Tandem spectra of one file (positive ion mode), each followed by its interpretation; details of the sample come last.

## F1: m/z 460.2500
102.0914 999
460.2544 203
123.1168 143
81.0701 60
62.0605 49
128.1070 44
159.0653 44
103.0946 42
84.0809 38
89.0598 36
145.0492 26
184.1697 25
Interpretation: By mass alone: 123.1168 C9H15+, 81.0701 C6H9+. Formula candidates: C26H38NO4S+ (score 0.16, explains 92%). Retention 2.2 min.

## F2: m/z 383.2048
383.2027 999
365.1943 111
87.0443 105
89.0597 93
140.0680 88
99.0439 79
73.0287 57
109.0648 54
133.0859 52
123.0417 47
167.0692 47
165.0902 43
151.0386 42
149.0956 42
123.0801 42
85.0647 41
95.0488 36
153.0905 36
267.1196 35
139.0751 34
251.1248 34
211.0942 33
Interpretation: Losses from the precursor: H2O to 365.1943. Ion C18H32NaO7+, likely [M+Na]+ of C18H32O7; structure open. This scan alone may not settle the call. Retention 2.2 min.

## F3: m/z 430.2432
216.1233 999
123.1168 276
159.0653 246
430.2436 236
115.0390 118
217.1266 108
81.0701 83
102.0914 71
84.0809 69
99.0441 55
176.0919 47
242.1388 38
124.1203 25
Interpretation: Assigned ions: 216.1233 C10H18NO4+, 159.0653 C7H11O4+, 123.1168 C9H15+, 115.0390 C5H7O3+. [M+H]+ of C21H35NO8, probably COC(=O)CCC(=O)OCCN1C(C)(C)CC(OC(=O)CCC(=O)OC)CC1(C)C. Likely class: Carboxylic acids and derivatives. Retention 2.2 min.
Structure candidates for C21H35NO8 [M+H]+, most likely first: 0.78 COC(=O)CCC(=O)OCCN1C(C)(C)CC(OC(=O)CCC(=O)OC)CC1(C)C | 0.22 none of these

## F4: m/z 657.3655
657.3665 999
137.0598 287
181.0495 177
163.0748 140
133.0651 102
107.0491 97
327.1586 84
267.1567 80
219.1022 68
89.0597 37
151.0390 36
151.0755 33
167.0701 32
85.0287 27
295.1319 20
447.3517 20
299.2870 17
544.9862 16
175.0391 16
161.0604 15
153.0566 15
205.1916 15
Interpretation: [M+Na]+ of C28H58O15, probably HO-PEG14-OH, OCCOCCOCCOCCOCCOCCOCCOCCOCCOCCOCCOCCOCCOCCO. This scan alone may not settle the call. Retention 2.2 min.
Structure candidates for C28H58O15 [M+Na]+, most likely first: 0.72 HO-PEG14-OH, OCCOCCOCCOCCOCCOCCOCCOCCOCCOCCOCCOCCOCCOCCO | 0.28 none of these

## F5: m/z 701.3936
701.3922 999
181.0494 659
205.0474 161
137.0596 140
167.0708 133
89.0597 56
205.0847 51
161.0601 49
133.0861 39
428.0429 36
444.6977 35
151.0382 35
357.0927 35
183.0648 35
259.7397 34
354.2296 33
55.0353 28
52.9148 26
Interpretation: [M+Na]+ of C30H62O16, probably HO-PEG15-OH, OCCOCCOCCOCCOCCOCCOCCOCCOCCOCCOCCOCCOCCOCCOCCO. Likely class: Organooxygen compounds. This ion alone may not settle the call. Retention 2.2 min.

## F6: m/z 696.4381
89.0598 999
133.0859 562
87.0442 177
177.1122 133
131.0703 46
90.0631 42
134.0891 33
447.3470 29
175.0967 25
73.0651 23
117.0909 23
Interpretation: Fragment formulas: 133.0859 C6H13O3+, 89.0598 C4H9O2+, 87.0442 C4H7O2+. [M+NH4]+ of C30H62O16, probably HO-PEG15-OH, OCCOCCOCCOCCOCCOCCOCCOCCOCCOCCOCCOCCOCCOCCOCCO. Likely class: Organooxygen compounds. Retention 2.2 min.
Structure candidates for C30H62O16 [M+NH4]+, most likely first: 0.89 HO-PEG15-OH, OCCOCCOCCOCCOCCOCCOCCOCCOCCOCCOCCOCCOCCOCCOCCO | 0.11 none of these

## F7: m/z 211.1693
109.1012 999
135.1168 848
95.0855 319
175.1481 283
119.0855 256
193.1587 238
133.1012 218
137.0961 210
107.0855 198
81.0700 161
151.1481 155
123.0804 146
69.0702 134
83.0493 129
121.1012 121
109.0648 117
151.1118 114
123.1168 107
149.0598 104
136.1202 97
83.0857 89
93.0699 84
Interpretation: Losses from the precursor: H2O to 193.1587, 2 H2O to 175.1481, C2H4O2 to 151.1481. Fragment formulas: 193.1587 C13H21O+, 175.1481 C13H19+, 135.1168 C10H15+, 133.1012 C10H13+, 109.1012 C8H13+, 95.0855 C7H11+. Ion C13H23O2+, likely [M+H]+ of C13H22O2; structure open. Retention 2.3 min.

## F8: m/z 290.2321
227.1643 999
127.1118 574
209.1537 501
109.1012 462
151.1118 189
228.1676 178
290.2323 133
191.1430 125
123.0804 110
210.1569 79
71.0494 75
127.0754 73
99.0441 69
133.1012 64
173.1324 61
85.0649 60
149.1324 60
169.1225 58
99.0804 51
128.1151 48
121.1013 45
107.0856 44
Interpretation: Ion C15H32NO4+, likely [M+NH4]+ of C15H28O4; structure open. Retention 2.1 min.

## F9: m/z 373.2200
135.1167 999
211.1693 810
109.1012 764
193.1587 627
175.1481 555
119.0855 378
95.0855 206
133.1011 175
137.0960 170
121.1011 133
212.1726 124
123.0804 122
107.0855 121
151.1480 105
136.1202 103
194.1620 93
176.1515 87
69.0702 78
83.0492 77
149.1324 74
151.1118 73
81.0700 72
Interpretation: Peaks explained: 211.1693 C13H23O2+, 135.1167 C10H15+, 109.1012 C8H13+. Ion C19H33O7+, likely [M+H]+ of C19H32O7; structure open. Likely class: Fatty Acyls. Retention 2.3 min.
Structure candidates for C19H32O7 [M+H]+, most likely first: 0.12 CC1=CC(=O)CC(C)(C)C1CCC(C)OC1OC(CO)C(O)C(O)C1O | 0.88 none of these

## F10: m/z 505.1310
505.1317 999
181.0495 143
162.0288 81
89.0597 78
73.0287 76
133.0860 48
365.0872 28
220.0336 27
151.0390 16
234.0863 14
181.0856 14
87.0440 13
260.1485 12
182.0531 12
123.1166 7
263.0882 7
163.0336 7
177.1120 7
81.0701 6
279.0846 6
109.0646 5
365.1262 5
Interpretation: Fragments: 181.0495 C9H9O4+, 89.0597 C4H9O2+, 73.0287 C3H5O2+. Tentatively 4-Hydroxy-2-methoxyphenol 1-O-(6-O-syringoyl)glucoside, COc1cc(O)ccc1OC1OC(COC(=O)c2cc(OC)c(O)c(OC)c2)C(O)C(O)C1O or a related isomer (C22H26O12, [M+Na]+). Likely class: Tannins. Retention 2.1 min.
Structure candidates for C22H26O12 [M+Na]+, most likely first: 0.18 4-Hydroxy-2-methoxyphenol 1-O-(6-O-syringoyl)glucoside, COc1cc(O)ccc1OC1OC(COC(=O)c2cc(OC)c(O)c(OC)c2)C(O)C(O)C1O | 0.12 COc1cc(OC2OC(COC(=O)c3cc(OC)c(O)c(OC)c3)C(O)C(O)C2O)ccc1O | 0.70 none of these

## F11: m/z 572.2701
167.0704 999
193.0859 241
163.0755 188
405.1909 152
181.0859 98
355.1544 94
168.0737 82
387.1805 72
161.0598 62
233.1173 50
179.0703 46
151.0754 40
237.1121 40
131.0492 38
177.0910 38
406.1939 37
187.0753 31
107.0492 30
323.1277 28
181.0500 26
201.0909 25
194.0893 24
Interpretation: Assigned ions: 193.0859 C11H13O3+, 167.0704 C9H11O3+. Tentatively Ssioriside, COc1cc(CC(CO)C(COC2OCC(O)C(O)C2O)Cc2cc(OC)c(O)c(OC)c2)cc(OC)c1O or a related isomer (C27H38O12, [M+NH4]+). Likely class: Lignan glycosides. Retention 2.2 min.
Structure candidates for C27H38O12 [M+NH4]+, most likely first: 0.69 Ssioriside, COc1cc(CC(CO)C(COC2OCC(O)C(O)C2O)Cc2cc(OC)c(O)c(OC)c2)cc(OC)c1O | 0.31 none of these

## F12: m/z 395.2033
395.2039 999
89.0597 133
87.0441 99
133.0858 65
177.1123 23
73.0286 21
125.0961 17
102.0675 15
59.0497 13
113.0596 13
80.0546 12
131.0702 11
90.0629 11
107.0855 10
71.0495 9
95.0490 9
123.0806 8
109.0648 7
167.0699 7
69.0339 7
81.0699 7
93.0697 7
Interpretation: Ion C19H32NaO7+, likely [M+Na]+ of C19H32O7; structure open. This ion alone may not settle the call. Retention 2.3 min.

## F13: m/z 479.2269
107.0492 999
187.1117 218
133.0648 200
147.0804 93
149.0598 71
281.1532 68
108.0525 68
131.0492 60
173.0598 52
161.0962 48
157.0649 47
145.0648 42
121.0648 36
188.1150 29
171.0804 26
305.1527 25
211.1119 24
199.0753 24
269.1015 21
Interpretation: Fragment formulas: 187.1117 C13H15O+, 133.0648 C9H9O+, 107.0492 C7H7O+. Tentatively OCC1OC(OC(CCc2ccc(O)cc2)CC(O)CCc2ccc(O)cc2)C(O)C(O)C1O or a related isomer (C25H34O9, [M+H]+). Retention 2.3 min.
Structure candidates for C25H34O9 [M+H]+, most likely first: 0.60 OCC1OC(OC(CCc2ccc(O)cc2)CC(O)CCc2ccc(O)cc2)C(O)C(O)C1O | 0.05 OCC1OC(OC(CCCCc2ccc(O)c(O)c2)CCc2ccc(O)cc2)C(O)C(O)C1O | 0.35 none of these

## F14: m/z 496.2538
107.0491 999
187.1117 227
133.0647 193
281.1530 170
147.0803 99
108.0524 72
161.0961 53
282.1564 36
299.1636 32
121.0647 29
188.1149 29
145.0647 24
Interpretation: Fragments: 187.1117 C13H15O+, 107.0491 C7H7O+. Tentatively OCC1OC(OC(CCc2ccc(O)cc2)CC(O)CCc2ccc(O)cc2)C(O)C(O)C1O or a related isomer (C25H34O9, [M+NH4]+). Retention 2.3 min.
Structure candidates for C25H34O9 [M+NH4]+, most likely first: 0.52 OCC1OC(OC(CCc2ccc(O)cc2)CC(O)CCc2ccc(O)cc2)C(O)C(O)C1O | 0.06 OCC1OC(OC(CCc2ccc(O)cc2)C(O)CCCc2ccc(O)cc2)C(O)C(O)C1O | 0.42 none of these

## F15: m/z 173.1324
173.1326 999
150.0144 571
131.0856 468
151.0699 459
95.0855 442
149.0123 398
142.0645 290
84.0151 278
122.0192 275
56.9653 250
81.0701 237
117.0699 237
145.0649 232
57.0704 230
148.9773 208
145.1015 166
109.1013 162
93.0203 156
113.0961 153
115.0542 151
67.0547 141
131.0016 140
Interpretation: Losses from the precursor: C2H4 to 145.1015, C3H6 to 131.0856, C4H8 to 117.0699, C6H6 to 95.0855. The ion is C13H17+. This scan alone may not settle the call. Retention 2.2 min.

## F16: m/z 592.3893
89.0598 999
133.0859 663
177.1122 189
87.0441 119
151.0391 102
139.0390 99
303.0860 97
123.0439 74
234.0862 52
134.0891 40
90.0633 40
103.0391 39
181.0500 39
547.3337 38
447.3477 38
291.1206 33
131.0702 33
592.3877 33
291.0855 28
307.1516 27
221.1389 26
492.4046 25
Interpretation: Fragments: 133.0859 C6H13O3+, 89.0598 C4H9O2+. Ion C26H58NO13+, likely [M+NH4]+ of C26H54O13; structure open. Likely class: Organooxygen compounds. Retention 2.1 min.
Structure candidates for C26H54O13 [M+NH4]+, most likely first: 0.30 CCOCCOCCOCCOCCOCCOCCOCCOCCOCCOCCOCCOCCO | 0.05 OCCOCCOCCOCCOCCOCCCCOCCOCCOCCOCCOCCOCCO | 0.65 none of these

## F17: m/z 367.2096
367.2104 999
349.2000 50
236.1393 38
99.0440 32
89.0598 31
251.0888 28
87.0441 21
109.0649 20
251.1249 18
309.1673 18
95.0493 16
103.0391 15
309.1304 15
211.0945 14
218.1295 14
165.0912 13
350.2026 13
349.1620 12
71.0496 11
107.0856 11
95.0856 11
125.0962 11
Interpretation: Losses from the precursor: H2O to 349.2000. Assigned ions: 349.2000 C18H30NaO5+, 99.0440 C5H7O2+, 89.0598 C4H9O2+. Tentatively delta14-9-PhytoF, CCC(O)C=CC(O)C1CC(O)C(CCCCCCCC(=O)O)O1 or a related isomer (C18H32O6, [M+Na]+). Retention 2.2 min.

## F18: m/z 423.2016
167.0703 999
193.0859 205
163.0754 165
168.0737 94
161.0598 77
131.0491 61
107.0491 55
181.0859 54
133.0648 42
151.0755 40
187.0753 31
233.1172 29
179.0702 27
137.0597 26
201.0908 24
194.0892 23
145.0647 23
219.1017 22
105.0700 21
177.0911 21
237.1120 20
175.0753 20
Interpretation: Tentatively 5,5'-Dimethoxysecoisolariciresinol, COc1cc(CC(CO)C(CO)Cc2cc(OC)c(O)c(OC)c2)cc(OC)c1O (C22H30O8, [M+H]+). Likely class: Dibenzylbutane lignans. Retention 2.2 min.
Structure candidates for C22H30O8 [M+H]+, most likely first: 0.56 5,5'-Dimethoxysecoisolariciresinol, COc1cc(CC(CO)C(CO)Cc2cc(OC)c(O)c(OC)c2)cc(OC)c1O | 0.04 COc1cc(CC(O)C(O)CC(O)CCc2cc(OC)c(O)c(OC)c2)ccc1O | 0.40 none of these

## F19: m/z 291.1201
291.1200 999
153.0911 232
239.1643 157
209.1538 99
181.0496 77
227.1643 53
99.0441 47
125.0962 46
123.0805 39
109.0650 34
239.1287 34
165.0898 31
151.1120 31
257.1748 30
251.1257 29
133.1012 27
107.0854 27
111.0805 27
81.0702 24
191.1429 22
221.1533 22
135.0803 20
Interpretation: Fragments: 181.0496 C9H9O4+, 153.0911 C9H13O2+. Ion C14H20NaO5+, likely [M+Na]+ of C14H20O5; structure open. Retention 2.1 min.

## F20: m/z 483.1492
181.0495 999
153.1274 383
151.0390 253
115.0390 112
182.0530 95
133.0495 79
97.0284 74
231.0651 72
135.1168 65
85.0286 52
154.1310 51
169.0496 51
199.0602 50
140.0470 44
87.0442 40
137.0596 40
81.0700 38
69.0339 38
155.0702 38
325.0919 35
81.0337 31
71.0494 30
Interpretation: Peaks explained: 181.0495 C9H9O4+, 153.1274 C10H17O+. Tentatively 4-Hydroxy-2-methoxyphenol 1-O-(6-O-syringoyl)glucoside, COc1cc(O)ccc1OC1OC(COC(=O)c2cc(OC)c(O)c(OC)c2)C(O)C(O)C1O or a related isomer (C22H26O12, [M+H]+). Likely class: Tannins. Retention 2.1 min.
Structure candidates for C22H26O12 [M+H]+, most likely first: 0.13 COc1cc(OC2OC(COC(=O)c3cc(OC)c(O)c(OC)c3)C(O)C(O)C2O)ccc1O | 0.07 4-Hydroxy-2-methoxyphenol 1-O-(6-O-syringoyl)glucoside, COc1cc(O)ccc1OC1OC(COC(=O)c2cc(OC)c(O)c(OC)c2)C(O)C(O)C1O | 0.80 none of these

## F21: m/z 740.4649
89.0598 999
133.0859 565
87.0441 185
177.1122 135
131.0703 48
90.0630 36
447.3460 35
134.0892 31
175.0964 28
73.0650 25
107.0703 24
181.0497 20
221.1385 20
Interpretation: Main product ions: 133.0859 C6H13O3+, 89.0598 C4H9O2+. [M+NH4]+ of C32H66O17, probably HO-PEG16-OH, OCCOCCOCCOCCOCCOCCOCCOCCOCCOCCOCCOCCOCCOCCOCCOCCO. Likely class: Organooxygen compounds. Retention 2.2 min.
Structure candidates for C32H66O17 [M+NH4]+, most likely first: 0.84 HO-PEG16-OH, OCCOCCOCCOCCOCCOCCOCCOCCOCCOCCOCCOCCOCCOCCOCCOCCO | 0.16 none of these

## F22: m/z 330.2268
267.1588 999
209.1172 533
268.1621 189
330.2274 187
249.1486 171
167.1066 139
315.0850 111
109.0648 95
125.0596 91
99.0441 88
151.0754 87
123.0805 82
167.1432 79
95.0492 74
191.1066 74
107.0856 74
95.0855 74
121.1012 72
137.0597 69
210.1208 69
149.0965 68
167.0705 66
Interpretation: Fragment formulas: 267.1588 C15H23O4+, 249.1486 C15H21O3+, 167.1066 C10H15O2+. Ion C17H32NO5+, likely [M+NH4]+ of C17H28O5; structure open. Retention 2.3 min.
Structure candidates for C17H28O5 [M+NH4]+, most likely first: 0.23 Arteether, CCOC1OC2OC3(C)CCC4C(C)CCC(C1C)C24OO3 | 0.77 none of these

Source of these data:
Organism or sample type: Homo sapiens
Acquired on: Q Exactive
Study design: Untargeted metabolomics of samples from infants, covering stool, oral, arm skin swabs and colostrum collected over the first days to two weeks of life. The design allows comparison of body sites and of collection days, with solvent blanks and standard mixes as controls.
Sample: extract: ethanol-water (9:1); time: day 6; material: arm skin swab; method: C18 reverse phase, positive ESI, Q Exactive
